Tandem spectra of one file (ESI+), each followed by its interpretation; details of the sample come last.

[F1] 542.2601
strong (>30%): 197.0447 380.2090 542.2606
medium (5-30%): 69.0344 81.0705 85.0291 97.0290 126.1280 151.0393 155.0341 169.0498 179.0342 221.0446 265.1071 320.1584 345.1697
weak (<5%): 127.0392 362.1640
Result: Tentative composition C26H40NO11+. Estimated probability 0.80. Collision energy 27.5.
Fragment ions: 69.0344 = C4H5O+ | 81.0705 = C6H9+ | 85.0291 = C4H5O2+ | 97.0290 = C5H5O2+ | 126.1280 = C8H16N+ | 127.0392 = C6H7O3+ | 151.0393 = C8H7O3+ | 155.0341 = C7H7O4+ | 169.0498 = C8H9O4+ | 179.0342 = C9H7O4+ | 197.0447 = C9H9O5+ | 221.0446 = C11H9O5+ | 265.1071 = C14H17O5+ | 345.1697 = C20H25O5+ | 380.2090 = C20H30NO6+ | 542.2606 = C26H40NO11+ precursor

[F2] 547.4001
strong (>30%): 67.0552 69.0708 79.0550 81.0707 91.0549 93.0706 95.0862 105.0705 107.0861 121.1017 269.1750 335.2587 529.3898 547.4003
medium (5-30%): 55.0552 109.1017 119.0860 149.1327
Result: Tentative composition C33H55O6+. Estimated probability 0.81. Collision energy 27.5.
Fragment ions: 55.0552 = C4H7+ | 67.0552 = C5H7+ | 69.0708 = C5H9+ | 79.0550 = C6H7+ | 81.0707 = C6H9+ | 91.0549 = C7H7+ | 93.0706 = C7H9+ | 95.0862 = C7H11+ | 105.0705 = C8H9+ | 107.0861 = C8H11+ | 109.1017 = C8H13+ | 119.0860 = C9H11+ | 121.1017 = C9H13+ | 149.1327 = C11H17+ | 269.1750 = C15H25O4+ | 335.2587 = C21H35O3+ | 529.3898 = C33H53O5+ (H2O lost) | 547.4003 = C33H55O6+ precursor

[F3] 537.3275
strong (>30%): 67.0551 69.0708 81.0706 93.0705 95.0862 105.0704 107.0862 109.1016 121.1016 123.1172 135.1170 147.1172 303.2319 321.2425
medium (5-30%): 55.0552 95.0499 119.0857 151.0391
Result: Small ions: 147.1172 C11H15+, 135.1170 C10H15+, 123.1172 C9H15+, 121.1016 C9H13+, 119.0857 C9H11+, 109.1016 C8H13+, 107.0862 C8H11+, 105.0704 C8H9+, 95.0862 C7H11+, 95.0499 C6H7O+, 93.0705 C7H9+, 81.0706 C6H9+. Collision energy 27.5.

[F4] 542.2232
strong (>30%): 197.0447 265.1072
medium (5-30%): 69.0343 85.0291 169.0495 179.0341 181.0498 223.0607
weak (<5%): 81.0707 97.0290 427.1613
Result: Tentative composition C25H36NO12+. Estimated probability 0.83. Collision energy 27.5.
Fragment ions: 69.0343 = C4H5O+ | 81.0707 = C6H9+ | 85.0291 = C4H5O2+ | 97.0290 = C5H5O2+ | 169.0495 = C8H9O4+ | 179.0341 = C9H7O4+ | 181.0498 = C9H9O4+ | 197.0447 = C9H9O5+ | 223.0607 = C11H11O5+ | 265.1072 = C14H17O5+ | 427.1613 = C20H27O10+

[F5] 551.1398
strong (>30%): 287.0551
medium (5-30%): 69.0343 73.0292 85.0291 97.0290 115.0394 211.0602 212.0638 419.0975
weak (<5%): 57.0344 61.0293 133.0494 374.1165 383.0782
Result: Tentatively O=c1c(OC2OC(CO)C(O)C2OC2OCC(O)C(O)C2O)c(-c2ccc(O)cc2)oc2cc(O)cc(O)c12 or a related isomer (C25H26O14, [M+H]+). Likely class: Flavonoids. Estimated probability 0.53. Collision energy 27.5.
Fragment ions: 69.0343 = C4H5O+ | 73.0292 = C3H5O2+ | 85.0291 = C4H5O2+ | 97.0290 = C5H5O2+ | 115.0394 = C5H7O3+ | 211.0602 = C10H11O5+ | 287.0551 = C15H11O6+ | 419.0975 = C20H19O10+
Candidates for C25H26O14 [M+H]+, with the chance of each: O=c1c(OC2OC(CO)C(O)C2OC2OCC(O)C(O)C2O)c(-c2ccc(O)cc2)oc2cc(O)cc(O)c12: 15% | O=c1c(OC2OCC(O)C(O)C2OC2OCC(O)C(O)C2O)c(-c2ccc(O)cc2)oc2cc(O)cc(O)c12: 4% | other: 81%

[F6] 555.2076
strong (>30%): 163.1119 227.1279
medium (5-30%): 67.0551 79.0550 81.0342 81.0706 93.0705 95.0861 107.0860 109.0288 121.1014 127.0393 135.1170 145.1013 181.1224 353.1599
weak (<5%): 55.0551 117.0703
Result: Tentative composition C26H35O13+. Estimated probability 0.83. Collision energy 27.5.
Fragment ions: 55.0551 = C4H7+ | 67.0551 = C5H7+ | 79.0550 = C6H7+ | 81.0342 = C5H5O+ | 81.0706 = C6H9+ | 93.0705 = C7H9+ | 95.0861 = C7H11+ | 107.0860 = C8H11+ | 109.0288 = C6H5O2+ | 117.0703 = C9H9+ | 121.1014 = C9H13+ | 127.0393 = C6H7O3+ | 135.1170 = C10H15+ | 145.1013 = C11H13+ | 163.1119 = C11H15O+ | 181.1224 = C11H17O2+ | 227.1279 = C12H19O4+ | 353.1599 = C18H25O7+

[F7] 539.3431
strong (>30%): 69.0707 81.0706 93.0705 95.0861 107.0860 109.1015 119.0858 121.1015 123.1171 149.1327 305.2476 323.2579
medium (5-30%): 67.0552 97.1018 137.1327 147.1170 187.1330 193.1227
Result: Small ions: 149.1327 C11H17+, 147.1170 C11H15+, 137.1327 C10H17+, 123.1171 C9H15+, 121.1015 C9H13+, 119.0858 C9H11+, 109.1015 C8H13+, 107.0860 C8H11+, 97.1018 C7H13+, 95.0861 C7H11+, 93.0705 C7H9+, 81.0706 C6H9+. Collision energy 27.5.

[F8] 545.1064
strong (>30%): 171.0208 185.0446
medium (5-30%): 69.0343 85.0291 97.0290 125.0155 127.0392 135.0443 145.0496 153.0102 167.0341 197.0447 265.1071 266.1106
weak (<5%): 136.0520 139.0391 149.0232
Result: Small ions: 127.0392 C6H7O3+, 97.0290 C5H5O2+, 85.0291 C4H5O2+, 69.0343 C4H5O+. Ranked ion formulas (unconfirmed): C23H26ClO13+ (98% of fragment height). Collision energy 27.5.

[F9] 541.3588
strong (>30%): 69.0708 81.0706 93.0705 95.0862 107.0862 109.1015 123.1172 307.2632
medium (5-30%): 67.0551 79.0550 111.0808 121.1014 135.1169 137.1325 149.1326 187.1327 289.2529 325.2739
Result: Small ions: 149.1326 C11H17+, 137.1325 C10H17+, 135.1169 C10H15+, 123.1172 C9H15+, 121.1014 C9H13+, 111.0808 C7H11O+, 109.1015 C8H13+, 107.0862 C8H11+, 95.0862 C7H11+, 93.0705 C7H9+, 81.0706 C6H9+, 79.0550 C6H7+. Collision energy 27.5.

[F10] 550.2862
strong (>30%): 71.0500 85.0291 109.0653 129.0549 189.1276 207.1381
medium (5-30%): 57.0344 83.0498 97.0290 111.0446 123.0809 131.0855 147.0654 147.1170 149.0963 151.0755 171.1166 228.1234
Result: Ion C25H44NO12+, likely [M+NH4]+ of C25H40O12; structure open. Estimated probability 0.88. Collision energy 27.5.
Fragment ions: 57.0344 = C3H5O+ | 71.0500 = C4H7O+ | 83.0498 = C5H7O+ | 85.0291 = C4H5O2+ | 97.0290 = C5H5O2+ | 109.0653 = C7H9O+ | 111.0446 = C6H7O2+ | 123.0809 = C8H11O+ | 129.0549 = C6H9O3+ | 131.0855 = C10H11+ | 147.0654 = C6H11O4+ | 147.1170 = C11H15+ | 149.0963 = C10H13O+ | 151.0755 = C9H11O2+ | 171.1166 = C13H15+ | 189.1276 = C13H17O+ | 207.1381 = C13H19O2+ | 228.1234 = C11H18NO4+

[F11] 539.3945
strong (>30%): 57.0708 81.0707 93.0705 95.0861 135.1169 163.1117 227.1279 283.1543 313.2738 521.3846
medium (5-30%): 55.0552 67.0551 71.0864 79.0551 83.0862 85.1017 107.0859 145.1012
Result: Tentative composition C31H55O7+. Collision energy 27.5.
Fragment ions: 55.0552 = C4H7+ | 57.0708 = C4H9+ | 67.0551 = C5H7+ | 71.0864 = C5H11+ | 79.0551 = C6H7+ | 81.0707 = C6H9+ | 83.0862 = C6H11+ | 85.1017 = C6H13+ | 93.0705 = C7H9+ | 95.0861 = C7H11+ | 107.0859 = C8H11+ | 135.1169 = C10H15+ | 145.1012 = C11H13+ | 163.1117 = C11H15O+ | 227.1279 = C12H19O4+ | 283.1543 = C15H23O5+ | 313.2738 = C19H37O3+ | 521.3846 = C31H53O6+ (H2O lost)

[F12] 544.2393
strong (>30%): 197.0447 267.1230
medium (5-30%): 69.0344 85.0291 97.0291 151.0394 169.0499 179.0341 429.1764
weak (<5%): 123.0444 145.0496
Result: Ion C25H38NO12+, likely [M+NH4]+ of C25H34O12; structure open. Estimated probability 0.79. Collision energy 27.5.
Fragment ions: 69.0344 = C4H5O+ | 85.0291 = C4H5O2+ | 97.0291 = C5H5O2+ | 151.0394 = C8H7O3+ | 169.0499 = C8H9O4+ | 179.0341 = C9H7O4+ | 197.0447 = C9H9O5+ | 267.1230 = C14H19O5+ | 429.1764 = C20H29O10+

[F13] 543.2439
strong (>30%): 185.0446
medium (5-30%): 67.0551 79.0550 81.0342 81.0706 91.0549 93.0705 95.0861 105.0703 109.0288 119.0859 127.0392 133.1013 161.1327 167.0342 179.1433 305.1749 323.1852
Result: Ion C26H39O12+, likely [M+H]+ of C26H38O12; structure open. Estimated probability 0.77. Collision energy 27.5.
Fragment ions: 67.0551 = C5H7+ | 79.0550 = C6H7+ | 81.0342 = C5H5O+ | 81.0706 = C6H9+ | 91.0549 = C7H7+ | 93.0705 = C7H9+ | 95.0861 = C7H11+ | 105.0703 = C8H9+ | 109.0288 = C6H5O2+ | 119.0859 = C9H11+ | 127.0392 = C6H7O3+ | 133.1013 = C10H13+ | 161.1327 = C12H17+ | 167.0342 = C8H7O4+ | 179.1433 = C12H19O+ | 185.0446 = C8H9O5+ | 305.1749 = C18H25O4+ | 323.1852 = C18H27O5+

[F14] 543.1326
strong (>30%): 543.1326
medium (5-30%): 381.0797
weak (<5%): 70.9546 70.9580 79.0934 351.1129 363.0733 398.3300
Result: Tentative composition C21H28NaO15+. Estimated probability 0.74. Collision energy 27.5.
Fragment ions: 351.1129 = C10H23O13+ | 381.0797 = C15H18NaO10+ | 543.1326 = C21H28NaO15+ precursor

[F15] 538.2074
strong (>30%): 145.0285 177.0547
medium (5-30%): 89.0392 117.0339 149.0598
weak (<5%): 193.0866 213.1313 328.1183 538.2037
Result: Tentative composition C29H32NO9+. Estimated probability 0.81. Collision energy 27.5.
Fragment ions: 89.0392 = C7H5+ | 117.0339 = C8H5O+ | 145.0285 = C9H5O2+ | 149.0598 = C9H9O2+ | 177.0547 = C10H9O3+ | 538.2037 = C29H32NO9+ precursor

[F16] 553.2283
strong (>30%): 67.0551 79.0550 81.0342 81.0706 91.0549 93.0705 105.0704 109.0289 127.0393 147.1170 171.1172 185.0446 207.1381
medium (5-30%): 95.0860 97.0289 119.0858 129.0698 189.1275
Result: Tentative composition C27H37O12+. Estimated probability 0.89. Collision energy 27.5.
Fragment ions: 67.0551 = C5H7+ | 79.0550 = C6H7+ | 81.0342 = C5H5O+ | 81.0706 = C6H9+ | 91.0549 = C7H7+ | 93.0705 = C7H9+ | 95.0860 = C7H11+ | 97.0289 = C5H5O2+ | 105.0704 = C8H9+ | 109.0289 = C6H5O2+ | 119.0858 = C9H11+ | 127.0393 = C6H7O3+ | 129.0698 = C10H9+ | 147.1170 = C11H15+ | 171.1172 = C13H15+ | 185.0446 = C8H9O5+ | 189.1275 = C13H17O+ | 207.1381 = C13H19O2+

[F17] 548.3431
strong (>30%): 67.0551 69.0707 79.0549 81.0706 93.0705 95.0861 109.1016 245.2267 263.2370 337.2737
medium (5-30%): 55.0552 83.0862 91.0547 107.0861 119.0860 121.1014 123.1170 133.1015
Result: Ion C27H50NO10+, likely [M+NH4]+ of C27H46O10; structure open. Estimated probability 0.90. Collision energy 27.5.
Fragment ions: 55.0552 = C4H7+ | 67.0551 = C5H7+ | 69.0707 = C5H9+ | 79.0549 = C6H7+ | 81.0706 = C6H9+ | 83.0862 = C6H11+ | 91.0547 = C7H7+ | 93.0705 = C7H9+ | 95.0861 = C7H11+ | 107.0861 = C8H11+ | 109.1016 = C8H13+ | 119.0860 = C9H11+ | 121.1014 = C9H13+ | 123.1170 = C9H15+ | 133.1015 = C10H13+ | 245.2267 = C18H29+ | 263.2370 = C18H31O+ | 337.2737 = C21H37O3+

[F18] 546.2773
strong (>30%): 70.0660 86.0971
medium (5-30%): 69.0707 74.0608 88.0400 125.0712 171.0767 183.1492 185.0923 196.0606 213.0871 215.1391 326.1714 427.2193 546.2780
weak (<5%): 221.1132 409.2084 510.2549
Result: Ion C23H40N5O10+, likely [M+H]+ of C23H39N5O10; structure open. Estimated probability 0.75. Collision energy 27.5.
Fragment ions: 69.0707 = C5H9+ | 70.0660 = C4H8N+ | 74.0608 = C3H8NO+ | 86.0971 = C5H12N+ | 88.0400 = C3H6NO2+ | 125.0712 = C6H9N2O+ | 171.0767 = C7H11N2O3+ | 183.1492 = C10H19N2O+ | 185.0923 = C8H13N2O3+ | 196.0606 = C9H10NO4+ | 213.0871 = C9H13N2O4+ | 215.1391 = C10H19N2O3+ | 221.1132 = C8H17N2O5+ | 326.1714 = C15H24N3O5+ | 427.2193 = C19H31N4O7+ | 510.2549 = C23H36N5O8+ (2 H2O lost) | 546.2780 = C23H40N5O10+ precursor
Candidates for C23H39N5O10 [M+H]+, with the chance of each: CCC(C)C(NC(=O)C(CC(=O)O)NC(=O)C1CCCN1C(=O)C(N)C(C)O)C(=O)NC(C(=O)O)C(C)O (in silico): 11% | CCC(C)C(N)C(=O)NC(C(=O)N1CCCC1C(=O)NC(CO)C(=O)NC(CCC(=O)O)C(=O)O)C(C)O: 4% | CCC(C)C(N)C(=O)N1CCCC1C(=O)NC(CC(=O)NC1OC(CO)C(O)C(O)C1NC(C)=O)C(=O)O (in silico): 3% | other: 82%

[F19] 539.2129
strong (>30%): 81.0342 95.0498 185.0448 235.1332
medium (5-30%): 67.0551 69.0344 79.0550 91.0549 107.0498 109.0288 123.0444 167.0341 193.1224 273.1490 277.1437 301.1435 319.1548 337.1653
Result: Ion C26H35O12+, likely [M+H]+ of C26H34O12; structure open. Estimated probability 0.82. Collision energy 27.5.
Fragment ions: 67.0551 = C5H7+ | 69.0344 = C4H5O+ | 79.0550 = C6H7+ | 81.0342 = C5H5O+ | 91.0549 = C7H7+ | 95.0498 = C6H7O+ | 107.0498 = C7H7O+ | 109.0288 = C6H5O2+ | 123.0444 = C7H7O2+ | 167.0341 = C8H7O4+ | 185.0448 = C8H9O5+ | 193.1224 = C12H17O2+ | 235.1332 = C14H19O3+ | 273.1490 = C17H21O3+ | 277.1437 = C16H21O4+ | 301.1435 = C18H21O4+ | 319.1548 = C18H23O5+ | 337.1653 = C18H25O6+

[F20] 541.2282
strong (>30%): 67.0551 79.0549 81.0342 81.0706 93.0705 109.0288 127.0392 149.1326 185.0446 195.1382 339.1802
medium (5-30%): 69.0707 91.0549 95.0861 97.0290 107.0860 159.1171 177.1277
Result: Tentative composition C26H37O12+. Estimated probability 0.86. Collision energy 27.5.
Fragment ions: 67.0551 = C5H7+ | 69.0707 = C5H9+ | 79.0549 = C6H7+ | 81.0342 = C5H5O+ | 81.0706 = C6H9+ | 91.0549 = C7H7+ | 93.0705 = C7H9+ | 95.0861 = C7H11+ | 97.0290 = C5H5O2+ | 107.0860 = C8H11+ | 109.0288 = C6H5O2+ | 127.0392 = C6H7O3+ | 149.1326 = C11H17+ | 159.1171 = C12H15+ | 177.1277 = C12H17O+ | 185.0446 = C8H9O5+ | 195.1382 = C12H19O2+ | 339.1802 = C18H27O6+

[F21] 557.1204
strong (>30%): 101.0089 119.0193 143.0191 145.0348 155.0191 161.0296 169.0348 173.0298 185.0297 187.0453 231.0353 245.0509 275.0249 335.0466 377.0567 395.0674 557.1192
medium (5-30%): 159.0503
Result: Mass differences fit C6H10O5 to 395.0674, C6H12O6 to 377.0567. Collision energy 27.5.

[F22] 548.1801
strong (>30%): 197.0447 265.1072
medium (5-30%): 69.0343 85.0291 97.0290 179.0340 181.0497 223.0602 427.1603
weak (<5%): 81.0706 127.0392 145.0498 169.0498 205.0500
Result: Small ions: 97.0290 C5H5O2+, 85.0291 C4H5O2+. Ranked ion formulas (unconfirmed): C23H34NO12S+ (93% of fragment height). Collision energy 27.5.

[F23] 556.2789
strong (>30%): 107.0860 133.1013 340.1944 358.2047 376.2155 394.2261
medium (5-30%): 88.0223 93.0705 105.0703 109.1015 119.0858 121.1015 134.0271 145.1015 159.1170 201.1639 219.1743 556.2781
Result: Mass differences fit C6H10O5 to 394.2261, C6H12O6 to 376.2155. Small ions: 159.1170 C12H15+, 145.1015 C11H13+, 133.1013 C10H13+, 121.1015 C9H13+, 119.0858 C9H11+, 109.1015 C8H13+, 107.0860 C8H11+, 105.0703 C8H9+, 93.0705 C7H9+. Ranked ion formulas (unconfirmed): C24H46NO11S+ (89% of fragment height). Collision energy 27.5.

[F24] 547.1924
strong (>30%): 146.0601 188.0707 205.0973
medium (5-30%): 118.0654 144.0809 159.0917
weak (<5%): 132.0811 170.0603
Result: Ranked ion formulas (unconfirmed): C26H31N2O11+ (98% of fragment height). Assuming C26H31N2O11+: fragments: 205.0973 C11H13N2O2+, 188.0707 C11H10NO2+, 170.0603 C11H8NO+, 159.0917 C10H11N2+, 146.0601 C9H8NO+, 144.0809 C10H10N+, 132.0811 C9H10N+, 118.0654 C8H8N+. Collision energy 27.5.

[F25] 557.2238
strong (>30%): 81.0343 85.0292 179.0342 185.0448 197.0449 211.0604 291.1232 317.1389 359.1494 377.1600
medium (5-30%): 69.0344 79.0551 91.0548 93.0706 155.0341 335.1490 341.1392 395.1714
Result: Mass differences fit C6H10O5 to 395.1714, C6H12O6 to 377.1600. Small ions: 93.0706 C7H9+, 91.0548 C7H7+, 85.0292 C4H5O2+, 81.0343 C5H5O+, 79.0551 C6H7+. Possible markers: 91.0548 (benzyl or tropylium). Collision energy 27.5.

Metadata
Species named by the depositors: Pleuropterus multiflorus
Instrument: Q Exactive
Data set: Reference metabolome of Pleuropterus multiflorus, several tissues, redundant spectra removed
